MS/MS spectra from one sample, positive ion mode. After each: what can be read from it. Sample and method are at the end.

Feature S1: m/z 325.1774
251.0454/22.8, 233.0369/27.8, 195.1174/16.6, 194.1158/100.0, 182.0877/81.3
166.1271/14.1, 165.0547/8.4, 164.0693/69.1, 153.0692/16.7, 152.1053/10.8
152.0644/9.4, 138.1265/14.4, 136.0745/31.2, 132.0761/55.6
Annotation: Fragments with one fitting formula: 138.1265 C9H16N+. RT 3.2 min.

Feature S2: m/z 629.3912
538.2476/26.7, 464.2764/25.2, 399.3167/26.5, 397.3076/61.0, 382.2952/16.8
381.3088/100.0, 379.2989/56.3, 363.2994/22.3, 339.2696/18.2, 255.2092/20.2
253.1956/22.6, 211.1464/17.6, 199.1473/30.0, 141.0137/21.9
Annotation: The ion is C33H57O11+. This scan alone may not settle the call. RT 4.8 min.

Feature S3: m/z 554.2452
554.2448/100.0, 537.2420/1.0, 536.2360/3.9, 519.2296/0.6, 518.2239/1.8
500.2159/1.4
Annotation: Tentative formulas, best first: C29H36N3O8+ 0.10. Mass differences fit H2O to 536.2360, 2 H2O to 518.2239. RT 3.7 min.

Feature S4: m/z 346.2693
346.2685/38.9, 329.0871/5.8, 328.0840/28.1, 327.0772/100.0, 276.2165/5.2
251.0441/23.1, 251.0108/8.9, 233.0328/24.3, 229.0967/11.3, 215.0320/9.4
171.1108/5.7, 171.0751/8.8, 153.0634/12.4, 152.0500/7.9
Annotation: The ion is C20H37NNaO2+. This ion alone may not settle the call. Some main peaks are unassigned, so the spectrum may be mixed. RT 6.5 min.

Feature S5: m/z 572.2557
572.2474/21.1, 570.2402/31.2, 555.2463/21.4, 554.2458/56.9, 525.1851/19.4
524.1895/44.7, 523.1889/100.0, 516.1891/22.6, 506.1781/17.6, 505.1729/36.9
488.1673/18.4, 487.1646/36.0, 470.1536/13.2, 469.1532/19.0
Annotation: Mass differences fit H2O to 554.2458, C4H8 to 516.1891. RT 3.8 min.

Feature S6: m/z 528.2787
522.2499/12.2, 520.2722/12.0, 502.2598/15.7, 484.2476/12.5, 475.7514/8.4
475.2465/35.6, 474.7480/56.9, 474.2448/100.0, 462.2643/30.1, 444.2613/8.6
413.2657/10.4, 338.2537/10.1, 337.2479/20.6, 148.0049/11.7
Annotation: Mass differences fit 3 H2O to 474.2448. RT 3.9 min.

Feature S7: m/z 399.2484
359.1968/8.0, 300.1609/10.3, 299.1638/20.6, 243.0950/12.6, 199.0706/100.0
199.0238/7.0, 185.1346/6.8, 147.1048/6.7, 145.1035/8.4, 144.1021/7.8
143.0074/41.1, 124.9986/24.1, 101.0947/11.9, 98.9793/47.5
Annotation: Tentatively Tri(butoxyethyl)phosphate, CCCCOCCOP(=O)(OCCOCCCC)OCCOCCCC (C18H39O7P, [M+H]+). Likely class: Organic phosphoric acids and derivatives. Estimated probability 0.58. RT 4.6 min.
Chance of each structure for C18H39O7P [M+H]+: Tri(butoxyethyl)phosphate, CCCCOCCOP(=O)(OCCOCCCC)OCCOCCCC 62%; tris[1-(2-methylpropoxy)ethyl] phosphate, CC(C)COC(C)OP(=O)(OC(C)OCC(C)C)OC(C)OCC(C)C 5%; other 33%
Peaks: m/z 101.0947 C6H13O+; m/z 124.9986 C2H6O4P+; m/z 199.0706 C6H16O5P+

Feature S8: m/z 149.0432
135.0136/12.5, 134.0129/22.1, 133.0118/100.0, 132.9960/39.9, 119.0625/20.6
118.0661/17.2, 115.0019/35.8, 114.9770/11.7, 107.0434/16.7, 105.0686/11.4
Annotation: Tentative composition C5H9O5+. This ion alone may not settle the call. Some main peaks are unassigned, so the spectrum may be mixed. RT 3.2 min.

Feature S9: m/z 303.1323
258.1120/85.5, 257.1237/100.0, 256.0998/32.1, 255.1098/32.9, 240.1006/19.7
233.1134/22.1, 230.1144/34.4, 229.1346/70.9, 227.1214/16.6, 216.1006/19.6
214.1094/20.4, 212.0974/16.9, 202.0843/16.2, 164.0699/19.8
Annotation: Tentative composition C16H19N2O4+. Estimated probability 0.54. RT 3.5 min.
Peaks: m/z 164.0699 C9H10NO2+; m/z 202.0843 C12H12NO2+; m/z 216.1006 C13H14NO2+ (C3H5NO2 lost); m/z 230.1144 C14H16NO2+ (C2H3NO2 lost); m/z 233.1134 C14H17O3+ (C2H2N2O lost); m/z 240.1006 C15H14NO2+ (CH5NO2 lost); m/z 255.1098 C15H15N2O2+ (CH4O2 lost); m/z 258.1120 C15H16NO3+ (CH3NO lost)

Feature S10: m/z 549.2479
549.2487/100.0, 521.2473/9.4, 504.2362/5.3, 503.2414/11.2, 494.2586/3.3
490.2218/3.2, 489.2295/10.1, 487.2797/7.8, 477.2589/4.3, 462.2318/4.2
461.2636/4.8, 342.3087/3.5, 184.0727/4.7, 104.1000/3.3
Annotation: Mass differences fit CH2O2 to 503.2414. RT 7.9 min.

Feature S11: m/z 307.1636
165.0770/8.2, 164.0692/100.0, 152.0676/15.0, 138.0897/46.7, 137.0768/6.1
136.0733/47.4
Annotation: Tentative composition C16H23N2O4+. This ion alone may not settle the call. Estimated probability 0.81. RT 3.2 min.
Peaks: m/z 136.0733 C8H10NO+; m/z 138.0897 C8H12NO+; m/z 164.0692 C9H10NO2+

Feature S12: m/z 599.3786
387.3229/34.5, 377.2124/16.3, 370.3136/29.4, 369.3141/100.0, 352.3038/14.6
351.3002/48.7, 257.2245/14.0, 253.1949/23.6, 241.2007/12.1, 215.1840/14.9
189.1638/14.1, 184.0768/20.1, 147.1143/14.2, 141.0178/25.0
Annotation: Tentative composition C32H55O10+. Likely class: Steroids and steroid derivatives. Estimated probability 0.79. RT 5.0 min.
Chance of each structure for C32H54O10 [M+H]+: CC(O)CCCC(C)C1CCC2C3C(O)CC4CC(OC5OC(C(=O)O)C(O)C(O)C5O)CCC4(C)C3CC(O)C12C (in silico) 10%; other 90%
Peaks: m/z 141.0178 C6H5O4+; m/z 189.1638 C14H21+; m/z 253.1949 C19H25+; m/z 257.2245 C19H29+; m/z 369.3141 C26H41O+; m/z 377.2124 C18H33O8+; m/z 387.3229 C26H43O2+

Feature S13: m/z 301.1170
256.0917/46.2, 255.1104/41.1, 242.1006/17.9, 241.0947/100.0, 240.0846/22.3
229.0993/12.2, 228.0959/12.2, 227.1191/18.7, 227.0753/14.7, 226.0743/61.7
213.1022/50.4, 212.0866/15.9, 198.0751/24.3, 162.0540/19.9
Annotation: Likely formula C16H16N2O4 ([M+H]+, ion C16H17N2O4+). This scan alone may not settle the call. Estimated probability 0.90. RT 3.3 min.
Peaks: m/z 162.0540 C9H8NO2+; m/z 198.0751 C9H12NO4+; m/z 213.1022 C13H13N2O+ (C3H4O3 lost); m/z 241.0947 C14H13N2O2+ (C2H4O2 lost); m/z 255.1104 C15H15N2O2+ (CH2O2 lost)

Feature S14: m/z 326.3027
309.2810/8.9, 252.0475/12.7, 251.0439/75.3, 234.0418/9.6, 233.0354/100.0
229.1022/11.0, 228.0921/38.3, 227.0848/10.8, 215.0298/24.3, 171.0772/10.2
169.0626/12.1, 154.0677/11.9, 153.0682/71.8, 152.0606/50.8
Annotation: Tentative composition C20H40NO2+. Some main peaks are unassigned, so the spectrum may be mixed. RT 7.0 min.

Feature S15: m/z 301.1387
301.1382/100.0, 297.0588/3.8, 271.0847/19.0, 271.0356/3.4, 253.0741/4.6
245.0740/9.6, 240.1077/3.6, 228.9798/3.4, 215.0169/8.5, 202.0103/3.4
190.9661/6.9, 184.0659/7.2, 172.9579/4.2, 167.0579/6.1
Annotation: Tentative composition C16H22NaO4+. This scan alone may not settle the call. RT 6.4 min.

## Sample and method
Source given for the study: animalia
Mass spectrometer: maXis
Preparation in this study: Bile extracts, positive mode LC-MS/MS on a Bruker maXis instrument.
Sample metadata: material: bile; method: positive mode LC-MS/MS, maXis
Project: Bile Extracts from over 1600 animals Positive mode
Tags: Bile Acids, Animals, Bile Salts
